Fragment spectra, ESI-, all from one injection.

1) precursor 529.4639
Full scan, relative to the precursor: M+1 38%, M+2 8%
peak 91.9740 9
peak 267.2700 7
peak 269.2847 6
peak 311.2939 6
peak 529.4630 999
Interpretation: Best ion formula, uncertain: C35H61O3-. It comes off at 14.5 min. Collision energy 27.5.

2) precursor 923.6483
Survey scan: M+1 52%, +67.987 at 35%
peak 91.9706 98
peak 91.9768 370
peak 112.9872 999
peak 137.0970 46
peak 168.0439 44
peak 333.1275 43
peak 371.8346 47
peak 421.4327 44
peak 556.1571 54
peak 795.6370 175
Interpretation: Ion formula C49H93N2NaO10P-; adduct and structure open. This ion alone may not settle the call. It comes off at 13.1 min. Collision energy 27.5.

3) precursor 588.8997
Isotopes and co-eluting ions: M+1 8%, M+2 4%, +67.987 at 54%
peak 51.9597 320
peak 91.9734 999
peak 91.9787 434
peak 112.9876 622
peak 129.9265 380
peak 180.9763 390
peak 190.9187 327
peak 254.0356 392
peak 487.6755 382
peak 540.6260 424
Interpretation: Likely inorganic or metal-containing ion. (p = 0.65). It comes off at 14.5 min. Collision energy 27.5.

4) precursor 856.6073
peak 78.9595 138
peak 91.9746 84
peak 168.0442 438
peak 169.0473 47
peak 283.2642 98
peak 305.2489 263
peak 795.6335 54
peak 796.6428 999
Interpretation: Best ion formula, uncertain: C47H87NO10P-. Much of the strong signal is not assigned to this ion. The spectrum may be mixed. It comes off at 13.0 min. Collision energy 27.5.

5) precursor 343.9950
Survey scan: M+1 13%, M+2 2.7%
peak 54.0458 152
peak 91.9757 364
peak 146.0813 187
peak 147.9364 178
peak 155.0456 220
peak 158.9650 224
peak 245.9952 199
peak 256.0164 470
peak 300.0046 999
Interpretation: Formula candidates: C8H12NO10P2-, score 0.36. It comes off at 15.7 min. Collision energy 27.5.

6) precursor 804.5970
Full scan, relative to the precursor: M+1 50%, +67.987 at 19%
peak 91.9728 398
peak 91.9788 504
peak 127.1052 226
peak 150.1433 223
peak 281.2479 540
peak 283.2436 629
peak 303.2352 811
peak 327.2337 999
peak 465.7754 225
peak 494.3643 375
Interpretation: Likely formula C47H84NO7P ([M-H]-, ion C47H83NO7P-). (p = 0.88). It comes off at 14.7 min. Collision energy 27.5.
Peaks: m/z 281.2479 C18H33O2-; m/z 283.2436 C21H31-; m/z 303.2352 C20H31O2-

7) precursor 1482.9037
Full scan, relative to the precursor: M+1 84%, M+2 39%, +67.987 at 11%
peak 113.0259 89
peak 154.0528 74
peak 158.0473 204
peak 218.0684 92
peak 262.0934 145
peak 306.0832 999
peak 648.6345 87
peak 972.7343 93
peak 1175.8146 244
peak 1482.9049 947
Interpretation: Best ion formula, uncertain: C73H132N3O27-. (p = 0.86). It comes off at 14.9 min. Collision energy 27.5.
Peaks: m/z 113.0259 C5H5O3-; m/z 158.0473 C6H8NO4-; m/z 218.0684 C8H12NO6-; m/z 262.0934 C10H16NO7-; m/z 306.0832 C11H16NO9-; m/z 1482.9049 C73H132N3O27- (precursor)

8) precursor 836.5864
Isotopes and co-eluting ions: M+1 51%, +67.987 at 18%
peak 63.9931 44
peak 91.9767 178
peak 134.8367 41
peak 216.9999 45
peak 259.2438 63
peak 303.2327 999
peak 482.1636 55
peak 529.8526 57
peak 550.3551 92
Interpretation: Likely formula C46H82NO7P ([M+HCOO]-, ion C47H83NO9P-). A better scan would help confirm this. (p = 0.75). It comes off at 13.8 min. Collision energy 27.5.
Peaks: m/z 259.2438 C19H31-; m/z 303.2327 C20H31O2-; m/z 550.3551 C27H53NO8P-

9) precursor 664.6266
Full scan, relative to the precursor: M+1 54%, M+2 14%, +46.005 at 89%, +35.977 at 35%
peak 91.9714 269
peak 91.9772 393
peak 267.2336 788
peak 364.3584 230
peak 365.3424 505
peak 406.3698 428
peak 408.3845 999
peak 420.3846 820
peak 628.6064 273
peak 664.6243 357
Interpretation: A weak lead: Cer 42:1;O3, C42H83NO4, [M-H]-. (p = 0.58). It comes off at 15.8 min. Collision energy 27.5.
Peaks: m/z 267.2336 C17H31O2-; m/z 364.3584 C24H46NO-; m/z 365.3424 C24H45O2-; m/z 406.3698 C26H48NO2-; m/z 408.3845 C26H50NO2-; m/z 420.3846 C27H50NO2-; m/z 628.6064 C42H78NO2- (loss of 2 H2O); m/z 664.6243 C42H82NO4- (precursor)

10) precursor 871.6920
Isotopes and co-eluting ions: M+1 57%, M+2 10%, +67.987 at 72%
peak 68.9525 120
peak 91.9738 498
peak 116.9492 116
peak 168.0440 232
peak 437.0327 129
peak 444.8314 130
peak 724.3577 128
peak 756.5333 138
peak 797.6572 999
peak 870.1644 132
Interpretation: Ion formula C49H96N2O8P-; adduct and structure open. A better scan would help confirm this. It comes off at 15.0 min. Collision energy 27.5.

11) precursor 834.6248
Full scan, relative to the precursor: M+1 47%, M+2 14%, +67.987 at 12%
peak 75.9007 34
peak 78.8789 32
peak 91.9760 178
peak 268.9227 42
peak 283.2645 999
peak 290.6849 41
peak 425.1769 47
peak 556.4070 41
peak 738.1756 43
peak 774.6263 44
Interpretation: A weak lead: PC 36:0, C44H88NO8P, [M+HCOO]-. A better scan would help confirm this. (p = 0.69). It comes off at 15.1 min. Collision energy 27.5.
Peaks: m/z 283.2645 C18H35O2-

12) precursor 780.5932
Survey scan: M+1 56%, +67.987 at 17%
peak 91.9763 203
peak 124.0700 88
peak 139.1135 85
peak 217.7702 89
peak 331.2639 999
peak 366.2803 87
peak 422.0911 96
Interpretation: Probably PE O-40:4, C45H84NO7P, as [M-H]-. A better scan would help confirm this. (p = 0.74). It comes off at 14.5 min. Collision energy 27.5.
Peaks: m/z 139.1135 C9H15O-; m/z 331.2639 C22H35O2-

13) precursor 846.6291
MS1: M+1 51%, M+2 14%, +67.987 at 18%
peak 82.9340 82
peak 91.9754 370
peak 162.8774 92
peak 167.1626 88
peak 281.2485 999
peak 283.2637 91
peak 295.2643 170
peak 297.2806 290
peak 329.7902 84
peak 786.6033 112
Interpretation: Likely formula C45H88NO8P ([M+HCOO]-, ion C46H89NO10P-). A better scan would help confirm this. (p = 0.78). It comes off at 14.2 min. Collision energy 27.5.
Peaks: m/z 281.2485 C18H33O2-; m/z 283.2637 C18H35O2-; m/z 295.2643 C19H35O2-; m/z 297.2806 C19H37O2-; m/z 786.6033 C44H85NO8P- (loss of C2H4O2)

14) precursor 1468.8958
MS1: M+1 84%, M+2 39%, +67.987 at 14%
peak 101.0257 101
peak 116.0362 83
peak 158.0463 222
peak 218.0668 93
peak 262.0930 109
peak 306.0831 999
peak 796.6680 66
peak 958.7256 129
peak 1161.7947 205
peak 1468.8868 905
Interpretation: Unknown. It comes off at 14.0 min. Collision energy 27.5.

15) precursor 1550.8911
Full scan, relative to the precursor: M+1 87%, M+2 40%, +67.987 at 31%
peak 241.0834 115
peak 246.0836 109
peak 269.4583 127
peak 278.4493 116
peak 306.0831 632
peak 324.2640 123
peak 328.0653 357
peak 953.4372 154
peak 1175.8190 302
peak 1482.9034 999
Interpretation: [M-H+HCOONa]- of C73H133N3O27; a weak lead is CCCCCCCCCCCCCC=CC(O)C(COC1OC(CO)C(OC2OC(CO)C(OC3OC(CO)C(O)C(O)C3NC(C)=O)C(OC3(C(=O)O)CC(O)C(NC(=O)CO)C(C(O)C(O)CO)O3)C2O)C(O)C1O)NC(=O)CCCCCCCCCCCCCCCCCCCCCCC or something close to it. This ion alone may not settle the call. (p = 0.51). It comes off at 14.9 min. Collision energy 27.5.
Peaks: m/z 241.0834 C10H13N2O5-; m/z 246.0836 C6H16NO9-; m/z 324.2640 C16H35N3NaO2-

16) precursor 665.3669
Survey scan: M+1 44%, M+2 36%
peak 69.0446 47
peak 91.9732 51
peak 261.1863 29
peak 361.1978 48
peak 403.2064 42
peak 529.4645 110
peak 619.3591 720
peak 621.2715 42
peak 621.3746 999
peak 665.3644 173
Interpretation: Formula candidates: C34H53N2O11-, score 0.27. It comes off at 14.5 min. Collision energy 27.5.

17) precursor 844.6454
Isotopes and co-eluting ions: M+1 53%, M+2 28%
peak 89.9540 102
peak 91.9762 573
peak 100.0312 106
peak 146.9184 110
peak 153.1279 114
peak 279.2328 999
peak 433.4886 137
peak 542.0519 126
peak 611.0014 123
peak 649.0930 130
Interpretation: Probably HexCer 42:2;O2, C48H91NO8, as [M+Cl]-. This ion alone may not settle the call. (p = 0.86). It comes off at 15.2 min. Collision energy 27.5.
Peaks: m/z 279.2328 C18H31O2-

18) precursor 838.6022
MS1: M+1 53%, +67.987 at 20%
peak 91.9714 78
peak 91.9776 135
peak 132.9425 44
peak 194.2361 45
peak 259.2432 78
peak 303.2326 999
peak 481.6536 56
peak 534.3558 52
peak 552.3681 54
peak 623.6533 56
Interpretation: Likely formula C46H84NO7P ([M+HCOO]-, ion C47H85NO9P-). (p = 0.70). It comes off at 14.3 min. Collision energy 27.5.
Peaks: m/z 259.2432 C19H31-; m/z 303.2326 C20H31O2-; m/z 534.3558 C27H53NO7P-; m/z 552.3681 C27H55NO8P-; m/z 623.6533 C45H83-

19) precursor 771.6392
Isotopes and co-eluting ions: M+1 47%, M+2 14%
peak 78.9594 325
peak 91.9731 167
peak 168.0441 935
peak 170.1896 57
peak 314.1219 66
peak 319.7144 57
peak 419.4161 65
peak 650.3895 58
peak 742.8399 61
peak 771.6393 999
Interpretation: Likely formula C44H89N2O6P ([M-H]-, ion C44H88N2O6P-). (p = 0.81). It comes off at 15.2 min. Collision energy 27.5.
Peaks: m/z 78.9594 O3P-; m/z 168.0441 C4H11NO4P-; m/z 771.6393 C44H88N2O6P- (precursor)

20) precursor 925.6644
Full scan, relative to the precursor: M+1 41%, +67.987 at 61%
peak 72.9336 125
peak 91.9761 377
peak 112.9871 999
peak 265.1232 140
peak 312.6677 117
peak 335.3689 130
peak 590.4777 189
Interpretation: Best ion formula, uncertain: C49H95N2NaO10P-. This ion alone may not settle the call. (p = 0.83). It comes off at 15.7 min. Collision energy 27.5.
Peaks: m/z 112.9871 C2H2NaO4-; m/z 335.3689 C24H47-

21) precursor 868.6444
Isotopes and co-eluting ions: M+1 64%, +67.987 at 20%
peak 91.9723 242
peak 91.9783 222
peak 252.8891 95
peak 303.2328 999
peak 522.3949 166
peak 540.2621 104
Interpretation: A weak lead: PC O-40:4, C48H90NO7P, [M+HCOO]-. A better scan would help confirm this. (p = 0.62). It comes off at 14.9 min. Collision energy 27.5.
Peaks: m/z 303.2328 C20H31O2-; m/z 522.3949 C27H57NO6P-

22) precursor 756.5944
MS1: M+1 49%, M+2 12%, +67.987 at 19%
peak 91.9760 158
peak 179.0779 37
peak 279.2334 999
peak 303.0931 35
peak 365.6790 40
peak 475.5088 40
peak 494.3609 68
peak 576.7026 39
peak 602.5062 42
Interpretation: Likely formula C43H84NO7P ([M-H]-, ion C43H83NO7P-). A better scan would help confirm this. (p = 0.91). It comes off at 15.5 min. Collision energy 27.5.
Peaks: m/z 279.2334 C18H31O2-; m/z 494.3609 C25H53NO6P-

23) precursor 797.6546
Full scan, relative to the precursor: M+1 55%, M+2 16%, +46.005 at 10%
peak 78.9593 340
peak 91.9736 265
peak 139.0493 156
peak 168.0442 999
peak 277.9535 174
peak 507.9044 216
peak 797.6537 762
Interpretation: Probably SM 41:2;O2, C46H91N2O6P, as [M-H]-. (p = 0.83). It comes off at 15.3 min. Collision energy 27.5.
Peaks: m/z 78.9593 O3P-; m/z 168.0442 C4H11NO4P-; m/z 797.6537 C46H90N2O6P- (precursor)

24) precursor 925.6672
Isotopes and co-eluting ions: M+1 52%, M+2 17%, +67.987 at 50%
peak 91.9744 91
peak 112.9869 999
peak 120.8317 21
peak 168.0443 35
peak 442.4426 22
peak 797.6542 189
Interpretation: Best ion formula, uncertain: C49H95N2NaO10P-. This ion alone may not settle the call. (p = 0.79). It comes off at 14.8 min. Collision energy 27.5.
Peaks: m/z 112.9869 C2H2NaO4-

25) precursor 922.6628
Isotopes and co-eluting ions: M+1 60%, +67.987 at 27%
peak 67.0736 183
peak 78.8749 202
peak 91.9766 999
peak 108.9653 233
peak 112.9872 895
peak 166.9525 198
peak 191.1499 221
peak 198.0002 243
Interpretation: Ion formula C50H91F3NO10-; adduct and structure open. This ion alone may not settle the call. It comes off at 15.4 min. Collision energy 27.5.

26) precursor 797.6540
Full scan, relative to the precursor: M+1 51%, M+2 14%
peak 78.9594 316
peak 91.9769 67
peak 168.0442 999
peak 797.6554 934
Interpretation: Probably SM 41:2;O2, C46H91N2O6P, as [M-H]-. (p = 0.85). It comes off at 14.9 min. Collision energy 27.5.
Peaks: m/z 78.9594 O3P-; m/z 168.0442 C4H11NO4P-; m/z 797.6554 C46H90N2O6P- (precursor)

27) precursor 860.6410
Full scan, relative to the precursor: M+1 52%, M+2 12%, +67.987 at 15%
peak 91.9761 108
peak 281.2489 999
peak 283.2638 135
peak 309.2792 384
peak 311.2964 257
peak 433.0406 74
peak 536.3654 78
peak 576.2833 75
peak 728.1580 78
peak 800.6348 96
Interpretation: Likely formula C46H90NO8P ([M+HCOO]-, ion C47H91NO10P-). (p = 0.74). It comes off at 15.4 min. Collision energy 27.5.
Peaks: m/z 281.2489 C18H33O2-; m/z 283.2638 C18H35O2-; m/z 309.2792 C20H37O2-; m/z 311.2964 C20H39O2-

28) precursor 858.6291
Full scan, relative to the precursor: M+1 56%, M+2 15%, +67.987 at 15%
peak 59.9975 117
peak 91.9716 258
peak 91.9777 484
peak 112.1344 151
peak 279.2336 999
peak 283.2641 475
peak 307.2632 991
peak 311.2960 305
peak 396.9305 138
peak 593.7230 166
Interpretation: Ion formula C47H89NO10P-; adduct and structure open. A better scan would help confirm this. It comes off at 14.1 min. Collision energy 27.5.

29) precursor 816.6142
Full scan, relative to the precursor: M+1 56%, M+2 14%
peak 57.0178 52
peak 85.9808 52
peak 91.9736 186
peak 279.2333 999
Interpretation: A weak lead: PC O-36:2, C44H86NO7P, [M+HCOO]-. (p = 0.57). It comes off at 13.0 min. Collision energy 27.5.
Peaks: m/z 279.2333 C18H31O2-

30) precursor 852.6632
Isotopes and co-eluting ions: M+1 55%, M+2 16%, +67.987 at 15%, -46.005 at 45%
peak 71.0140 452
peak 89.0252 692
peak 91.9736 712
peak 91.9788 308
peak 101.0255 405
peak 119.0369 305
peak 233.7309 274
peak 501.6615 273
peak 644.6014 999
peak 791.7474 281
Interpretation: Best ion formula, uncertain: C49H90NO10-. This ion alone may not settle the call. (p = 0.55). It comes off at 13.6 min. Collision energy 27.5.
Peaks: m/z 71.0140 C3H3O2-; m/z 89.0252 C3H5O3-; m/z 101.0255 C4H5O3-; m/z 644.6014 C42H78NO3-

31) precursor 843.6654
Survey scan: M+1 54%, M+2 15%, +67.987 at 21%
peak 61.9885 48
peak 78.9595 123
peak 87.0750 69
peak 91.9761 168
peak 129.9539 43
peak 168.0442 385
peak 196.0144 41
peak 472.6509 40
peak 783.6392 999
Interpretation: Probably SM 41:2;O2, C46H91N2O6P, as [M+HCOO]-. (p = 0.85). It comes off at 13.9 min. Collision energy 27.5.
Peaks: m/z 78.9595 O3P-; m/z 168.0442 C4H11NO4P-; m/z 783.6392 C45H88N2O6P- (loss of C2H4O2)

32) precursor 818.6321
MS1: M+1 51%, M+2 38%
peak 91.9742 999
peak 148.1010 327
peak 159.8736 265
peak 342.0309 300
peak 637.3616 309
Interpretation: Best ion formula, uncertain: C46H89ClNO8-. This ion alone may not settle the call. It comes off at 15.5 min. Collision energy 27.5.

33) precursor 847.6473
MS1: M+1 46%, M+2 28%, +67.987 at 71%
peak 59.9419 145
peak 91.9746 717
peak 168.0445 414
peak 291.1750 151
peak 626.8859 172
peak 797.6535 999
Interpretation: A weak lead: SM 42:2;O2, C47H93N2O6P, [M+Cl]-. A better scan would help confirm this. (p = 0.70). It comes off at 15.0 min. Collision energy 27.5.

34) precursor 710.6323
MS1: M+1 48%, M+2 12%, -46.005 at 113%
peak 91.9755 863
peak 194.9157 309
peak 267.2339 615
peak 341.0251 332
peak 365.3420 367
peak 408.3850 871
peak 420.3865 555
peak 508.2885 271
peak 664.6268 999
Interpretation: Ion formula C43H84NO6-; adduct and structure open. A better scan would help confirm this. (p = 0.93). It comes off at 15.8 min. Collision energy 27.5.
Peaks: m/z 267.2339 C17H31O2-; m/z 365.3420 C24H45O2-; m/z 408.3850 C26H50NO2-; m/z 420.3865 C27H50NO2-; m/z 664.6268 C42H82NO4- (loss of CH2O2)

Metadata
Acquired on: Thermo Q Exactive Orbitrap
Run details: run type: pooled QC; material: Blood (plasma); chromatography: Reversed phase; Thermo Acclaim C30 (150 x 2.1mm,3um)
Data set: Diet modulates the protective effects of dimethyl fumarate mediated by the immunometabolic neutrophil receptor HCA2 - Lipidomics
